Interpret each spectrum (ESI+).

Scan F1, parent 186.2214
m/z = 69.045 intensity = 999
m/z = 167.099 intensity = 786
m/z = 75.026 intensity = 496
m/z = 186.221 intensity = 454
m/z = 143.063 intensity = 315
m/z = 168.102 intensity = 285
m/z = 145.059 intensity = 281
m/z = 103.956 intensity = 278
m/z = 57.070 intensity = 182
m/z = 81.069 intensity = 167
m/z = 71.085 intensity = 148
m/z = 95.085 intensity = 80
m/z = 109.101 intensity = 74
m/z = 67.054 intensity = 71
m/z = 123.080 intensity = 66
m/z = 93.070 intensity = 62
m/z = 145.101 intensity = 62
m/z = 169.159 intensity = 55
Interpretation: Ion formula probably C12H28N+. This scan alone may not settle the call. Much of the strong signal is not assigned to this ion. Observed at 10.5 min.

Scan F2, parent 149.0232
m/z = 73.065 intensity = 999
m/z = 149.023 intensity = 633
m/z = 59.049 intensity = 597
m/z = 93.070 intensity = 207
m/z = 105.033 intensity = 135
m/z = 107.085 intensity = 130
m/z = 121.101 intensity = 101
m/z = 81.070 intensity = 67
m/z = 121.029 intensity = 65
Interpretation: Ion formula probably C8H5O3+. Possibly formed in the source. Much of the strong signal is not assigned to this ion. Observed at 10.6 min.

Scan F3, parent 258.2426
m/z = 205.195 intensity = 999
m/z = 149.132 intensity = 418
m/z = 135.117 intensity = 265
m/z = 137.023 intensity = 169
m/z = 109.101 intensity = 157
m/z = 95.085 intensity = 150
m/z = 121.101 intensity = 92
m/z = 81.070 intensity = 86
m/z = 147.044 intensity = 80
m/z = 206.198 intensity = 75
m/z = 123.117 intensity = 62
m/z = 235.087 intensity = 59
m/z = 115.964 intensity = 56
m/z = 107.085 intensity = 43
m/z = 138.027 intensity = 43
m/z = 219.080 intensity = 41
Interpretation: Tentatively CC(C)(O)C1CCC2(C)CCCC(C)(O)C2C1 (C15H28O2, [M+NH4]+). Observed at 10.6 min.
Chance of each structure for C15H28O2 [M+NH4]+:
  CC(C)(O)C1CCC2(C)CCCC(C)(O)C2C1, p=63%
  Auberganol, CC1C(O)CCC2(C)CCC(C(C)(C)O)CC12, p=5%
  Cyclonerodiol, CC(C)=CCCC(C)(O)C1CCC(C)(O)C1C, p=4%
  none of these, p=28%

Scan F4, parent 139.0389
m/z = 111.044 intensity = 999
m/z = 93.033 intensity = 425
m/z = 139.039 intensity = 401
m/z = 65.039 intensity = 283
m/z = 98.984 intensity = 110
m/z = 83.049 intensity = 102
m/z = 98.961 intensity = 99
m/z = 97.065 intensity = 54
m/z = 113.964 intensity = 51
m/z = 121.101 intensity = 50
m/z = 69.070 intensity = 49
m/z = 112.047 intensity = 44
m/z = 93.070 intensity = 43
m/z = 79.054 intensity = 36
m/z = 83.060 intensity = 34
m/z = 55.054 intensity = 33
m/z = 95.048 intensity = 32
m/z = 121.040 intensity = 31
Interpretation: [M+H]+ of C7H6O3; a weak lead is 3,4-Dihydroxybenzaldehyde, O=Cc1ccc(O)c(O)c1 or something close to it. Observed at 10.6 min.
Chance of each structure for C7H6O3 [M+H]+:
  3,4-Dihydroxybenzaldehyde, O=Cc1ccc(O)c(O)c1, p=29%
  2,3-Dihydroxybenzaldehyde, O=Cc1cccc(O)c1O, p=6%
  2,5-Dihydroxybenzaldehyde, O=Cc1cc(O)ccc1O, p=4%
  none of these, p=61%

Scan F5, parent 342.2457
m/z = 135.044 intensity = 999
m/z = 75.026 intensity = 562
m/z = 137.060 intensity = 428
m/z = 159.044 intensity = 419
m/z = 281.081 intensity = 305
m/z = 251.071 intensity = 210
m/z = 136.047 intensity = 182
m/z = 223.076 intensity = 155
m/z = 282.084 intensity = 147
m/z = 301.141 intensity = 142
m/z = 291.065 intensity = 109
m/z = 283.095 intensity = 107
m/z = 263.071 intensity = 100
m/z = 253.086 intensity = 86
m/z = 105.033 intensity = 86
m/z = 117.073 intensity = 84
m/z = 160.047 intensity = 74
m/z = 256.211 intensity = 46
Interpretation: Ion formula probably C19H36NO2S+. Observed at 10.6 min.

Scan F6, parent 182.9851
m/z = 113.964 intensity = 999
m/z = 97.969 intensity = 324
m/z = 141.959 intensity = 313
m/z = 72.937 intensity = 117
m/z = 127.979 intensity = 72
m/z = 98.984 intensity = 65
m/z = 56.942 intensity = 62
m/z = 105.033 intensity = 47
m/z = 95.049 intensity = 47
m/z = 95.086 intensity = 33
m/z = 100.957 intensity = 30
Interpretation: Likely inorganic or metal-containing ion. Observed at 10.6 min.

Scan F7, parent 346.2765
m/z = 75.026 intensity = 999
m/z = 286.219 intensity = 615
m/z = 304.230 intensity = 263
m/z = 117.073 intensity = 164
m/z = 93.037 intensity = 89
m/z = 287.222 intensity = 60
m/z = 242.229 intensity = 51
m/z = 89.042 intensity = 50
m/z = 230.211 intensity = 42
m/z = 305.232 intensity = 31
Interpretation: Candidate ion formulas, none certain: C19H40NO2S+ 0.71. The first would be C19H39NO2S as [M+H]+. Neutral losses: C3H6 to 304.230. Observed at 10.6 min.

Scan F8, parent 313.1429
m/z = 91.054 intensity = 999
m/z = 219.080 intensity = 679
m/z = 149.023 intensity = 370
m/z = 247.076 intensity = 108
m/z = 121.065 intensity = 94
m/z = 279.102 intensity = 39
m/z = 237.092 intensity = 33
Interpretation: [M+H]+ of C19H20O4; a weak lead is Benzyl butyl phthalate, CCCCOC(=O)c1ccccc1C(=O)OCc1ccccc1 or something close to it. Observed at 10.6 min.
Chance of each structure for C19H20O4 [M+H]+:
  Benzyl butyl phthalate, CCCCOC(=O)c1ccccc1C(=O)OCc1ccccc1, p=50%
  dimethyl 2-benzyl-3-phenylbutanedioate, COC(=O)C(Cc1ccccc1)C(C(=O)OC)c1ccccc1, p=11%
  dimethyl 2,2-dibenzylpropanedioate, COC(=O)C(Cc1ccccc1)(Cc1ccccc1)C(=O)OC, p=6%
  none of these, p=33%

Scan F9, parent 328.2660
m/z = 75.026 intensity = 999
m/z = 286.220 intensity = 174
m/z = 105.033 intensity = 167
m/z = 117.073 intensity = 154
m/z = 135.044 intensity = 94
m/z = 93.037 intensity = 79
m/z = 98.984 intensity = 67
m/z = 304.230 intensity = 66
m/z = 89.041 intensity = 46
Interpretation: Candidate ion formulas, none certain: C19H38NOS+ 0.33. Neutral losses: C3H6 to 286.220. Observed at 10.6 min.

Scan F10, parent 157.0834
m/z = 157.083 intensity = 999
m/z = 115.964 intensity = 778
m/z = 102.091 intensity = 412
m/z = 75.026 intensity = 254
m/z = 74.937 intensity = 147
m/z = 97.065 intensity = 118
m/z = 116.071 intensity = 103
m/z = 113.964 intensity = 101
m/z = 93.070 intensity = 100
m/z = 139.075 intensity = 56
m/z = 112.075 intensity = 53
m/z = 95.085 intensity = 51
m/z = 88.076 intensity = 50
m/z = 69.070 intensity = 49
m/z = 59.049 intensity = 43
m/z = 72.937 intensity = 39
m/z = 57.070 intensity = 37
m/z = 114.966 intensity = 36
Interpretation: Fragments with one fitting formula: 116.071 C5H10NO2+, 112.075 C6H10NO+, 88.076 C4H10NO+, 59.049 C3H7O+. Observed at 10.6 min.

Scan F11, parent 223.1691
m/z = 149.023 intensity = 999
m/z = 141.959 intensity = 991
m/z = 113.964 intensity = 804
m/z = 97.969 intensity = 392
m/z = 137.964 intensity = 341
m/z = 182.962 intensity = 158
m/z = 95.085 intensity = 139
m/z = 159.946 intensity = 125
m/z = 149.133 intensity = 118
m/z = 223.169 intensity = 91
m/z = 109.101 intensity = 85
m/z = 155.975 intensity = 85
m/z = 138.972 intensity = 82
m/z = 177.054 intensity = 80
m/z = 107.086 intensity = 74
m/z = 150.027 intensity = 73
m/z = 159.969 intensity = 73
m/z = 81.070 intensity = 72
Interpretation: The ion is C14H23O2+. This scan alone may not settle the call. Much of the strong signal is not assigned to this ion. Observed at 10.7 min.

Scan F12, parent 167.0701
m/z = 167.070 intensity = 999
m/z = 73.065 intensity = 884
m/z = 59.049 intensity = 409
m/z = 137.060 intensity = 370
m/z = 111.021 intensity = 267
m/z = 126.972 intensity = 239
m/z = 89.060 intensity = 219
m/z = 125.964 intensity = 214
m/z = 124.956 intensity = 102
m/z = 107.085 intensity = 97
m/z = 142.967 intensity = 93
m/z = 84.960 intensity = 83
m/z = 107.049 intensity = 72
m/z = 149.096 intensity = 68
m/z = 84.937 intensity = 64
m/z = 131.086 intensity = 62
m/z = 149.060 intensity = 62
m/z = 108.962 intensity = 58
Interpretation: Likely formula C9H10O3 ([M+H]+, ion C9H11O3+). Observed at 10.7 min.

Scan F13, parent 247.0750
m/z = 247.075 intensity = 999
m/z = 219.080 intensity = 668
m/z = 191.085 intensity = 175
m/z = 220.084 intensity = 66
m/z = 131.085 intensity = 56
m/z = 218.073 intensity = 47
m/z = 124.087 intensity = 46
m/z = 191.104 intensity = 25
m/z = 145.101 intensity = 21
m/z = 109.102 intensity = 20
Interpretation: Ion formula probably C17H11O2+. Possibly formed in the source. Observed at 10.7 min.

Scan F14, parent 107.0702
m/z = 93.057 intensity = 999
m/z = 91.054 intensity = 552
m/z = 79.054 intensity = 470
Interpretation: Likely formula C4H10O3 ([M+H]+, ion C4H11O3+). Much of the strong signal is not assigned to this ion. Observed at 10.7 min.

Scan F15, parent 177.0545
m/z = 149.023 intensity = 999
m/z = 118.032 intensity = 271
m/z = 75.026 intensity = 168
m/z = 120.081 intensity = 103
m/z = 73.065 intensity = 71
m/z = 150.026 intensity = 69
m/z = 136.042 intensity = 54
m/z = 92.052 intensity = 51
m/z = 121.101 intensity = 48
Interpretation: Candidate ion formulas, none certain: C10H9O3+ 0.48. Neutral losses: C2H4 to 149.023. Observed at 10.7 min.

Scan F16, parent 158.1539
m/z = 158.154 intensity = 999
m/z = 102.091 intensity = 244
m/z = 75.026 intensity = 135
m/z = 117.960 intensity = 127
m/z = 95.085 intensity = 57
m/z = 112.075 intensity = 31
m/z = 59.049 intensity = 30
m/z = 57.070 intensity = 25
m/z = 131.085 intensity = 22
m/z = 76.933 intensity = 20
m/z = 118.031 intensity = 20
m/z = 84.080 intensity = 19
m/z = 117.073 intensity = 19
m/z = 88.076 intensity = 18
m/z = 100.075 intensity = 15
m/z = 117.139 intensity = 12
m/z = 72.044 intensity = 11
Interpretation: Likely formula C9H19NO ([M+H]+, ion C9H20NO+). Observed at 10.7 min.

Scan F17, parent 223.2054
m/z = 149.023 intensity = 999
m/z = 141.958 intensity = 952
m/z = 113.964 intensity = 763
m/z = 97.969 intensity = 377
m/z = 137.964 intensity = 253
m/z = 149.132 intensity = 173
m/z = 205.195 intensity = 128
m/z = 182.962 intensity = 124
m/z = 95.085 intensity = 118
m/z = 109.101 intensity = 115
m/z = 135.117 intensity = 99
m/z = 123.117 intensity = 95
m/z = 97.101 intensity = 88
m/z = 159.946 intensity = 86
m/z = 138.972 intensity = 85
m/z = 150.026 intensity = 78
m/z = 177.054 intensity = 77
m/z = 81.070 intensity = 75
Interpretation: Likely formula C15H26O ([M+H]+, ion C15H27O+). Much of the strong signal is not assigned to this ion. Observed at 10.7 min.

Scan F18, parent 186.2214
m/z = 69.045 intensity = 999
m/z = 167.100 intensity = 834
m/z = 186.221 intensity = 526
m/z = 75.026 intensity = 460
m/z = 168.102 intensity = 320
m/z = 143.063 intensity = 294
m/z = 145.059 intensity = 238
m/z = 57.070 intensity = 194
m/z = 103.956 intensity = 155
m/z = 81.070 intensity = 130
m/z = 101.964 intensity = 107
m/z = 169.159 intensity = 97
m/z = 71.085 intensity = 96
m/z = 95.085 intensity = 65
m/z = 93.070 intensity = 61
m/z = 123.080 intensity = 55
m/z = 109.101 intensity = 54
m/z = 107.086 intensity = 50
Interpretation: Ion formula probably C12H28N+. This scan alone may not settle the call. Much of the strong signal is not assigned to this ion. Observed at 10.7 min.

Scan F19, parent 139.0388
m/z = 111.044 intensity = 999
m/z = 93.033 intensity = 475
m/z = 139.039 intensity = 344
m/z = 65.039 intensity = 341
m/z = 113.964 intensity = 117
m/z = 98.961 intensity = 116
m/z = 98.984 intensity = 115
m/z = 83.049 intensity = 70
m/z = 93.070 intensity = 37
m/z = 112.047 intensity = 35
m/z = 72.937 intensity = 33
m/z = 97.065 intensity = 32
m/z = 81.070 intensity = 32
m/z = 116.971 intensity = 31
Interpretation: Tentatively 3,4-Dihydroxybenzaldehyde, O=Cc1ccc(O)c(O)c1 (C7H6O3, [M+H]+). Observed at 10.8 min.
Chance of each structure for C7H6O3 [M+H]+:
  3,4-Dihydroxybenzaldehyde, O=Cc1ccc(O)c(O)c1, p=59%
  2,3-Dihydroxybenzaldehyde, O=Cc1cccc(O)c1O, p=6%
  2,5-Dihydroxybenzaldehyde, O=Cc1cc(O)ccc1O, p=4%
  none of these, p=31%

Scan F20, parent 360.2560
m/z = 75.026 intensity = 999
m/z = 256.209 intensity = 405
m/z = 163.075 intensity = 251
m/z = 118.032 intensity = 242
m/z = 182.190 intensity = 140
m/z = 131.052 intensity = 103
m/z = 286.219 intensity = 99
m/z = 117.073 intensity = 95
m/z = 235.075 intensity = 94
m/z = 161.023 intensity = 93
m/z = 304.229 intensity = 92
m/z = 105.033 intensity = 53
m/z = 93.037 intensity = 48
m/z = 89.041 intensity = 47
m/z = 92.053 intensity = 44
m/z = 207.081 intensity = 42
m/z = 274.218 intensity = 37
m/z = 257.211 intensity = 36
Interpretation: Candidate ion formulas, none certain: C19H38NO3S+ 0.84. The first would be C19H37NO3S as [M+H]+. Observed at 10.8 min.

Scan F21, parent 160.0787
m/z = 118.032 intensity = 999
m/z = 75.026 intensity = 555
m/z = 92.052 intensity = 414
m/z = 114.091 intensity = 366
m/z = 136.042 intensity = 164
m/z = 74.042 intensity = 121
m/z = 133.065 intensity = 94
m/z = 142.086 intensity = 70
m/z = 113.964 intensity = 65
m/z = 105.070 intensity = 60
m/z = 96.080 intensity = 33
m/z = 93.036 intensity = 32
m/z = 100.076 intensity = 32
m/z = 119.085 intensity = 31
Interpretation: Ion formula probably C7H14NOS+. Observed at 10.8 min.

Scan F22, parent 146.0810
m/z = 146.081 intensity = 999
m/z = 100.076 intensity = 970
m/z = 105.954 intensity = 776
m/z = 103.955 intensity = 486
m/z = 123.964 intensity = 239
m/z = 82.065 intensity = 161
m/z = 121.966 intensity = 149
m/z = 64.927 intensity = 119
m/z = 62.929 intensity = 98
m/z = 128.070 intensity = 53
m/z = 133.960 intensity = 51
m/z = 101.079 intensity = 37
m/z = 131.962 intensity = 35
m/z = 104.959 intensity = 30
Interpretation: Ion formula probably C6H12NO3+. Observed at 10.8 min.

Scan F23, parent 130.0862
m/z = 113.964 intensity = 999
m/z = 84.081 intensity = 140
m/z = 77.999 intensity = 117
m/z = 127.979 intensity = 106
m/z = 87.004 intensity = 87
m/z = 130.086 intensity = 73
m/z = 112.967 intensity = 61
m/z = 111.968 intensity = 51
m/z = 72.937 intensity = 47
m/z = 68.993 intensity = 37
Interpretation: Likely formula C6H11NO2 ([M+H]+, ion C6H12NO2+). Much of the strong signal is not assigned to this ion. Observed at 10.8 min.

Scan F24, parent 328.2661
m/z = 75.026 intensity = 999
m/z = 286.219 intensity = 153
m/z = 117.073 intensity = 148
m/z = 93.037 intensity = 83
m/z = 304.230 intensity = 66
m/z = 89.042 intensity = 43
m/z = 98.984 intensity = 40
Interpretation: Candidate ion formulas, none certain: C19H38NOS+ 0.46. Neutral losses: C3H6 to 286.219. Observed at 10.8 min.

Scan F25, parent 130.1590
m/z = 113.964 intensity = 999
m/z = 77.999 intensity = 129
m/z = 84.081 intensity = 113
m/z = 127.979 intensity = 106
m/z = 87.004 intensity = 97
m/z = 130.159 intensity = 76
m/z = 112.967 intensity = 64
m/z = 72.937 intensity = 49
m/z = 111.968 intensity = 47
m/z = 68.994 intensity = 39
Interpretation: Ion formula probably C8H20N+. Possibly formed in the source. Much of the strong signal is not assigned to this ion. Observed at 10.8 min.

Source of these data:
Listed for the study as a whole: Bacteria, Fungi
Acquired on: Q Exactive Plus
Extract: 50% methanol soak
Method: reverse phase LC-MS/MS, Q Exactive Plus
Material: wood shavings extract
Project: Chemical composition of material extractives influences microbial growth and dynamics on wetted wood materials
Keywords: metabolomics, built environment, wood
MassIVE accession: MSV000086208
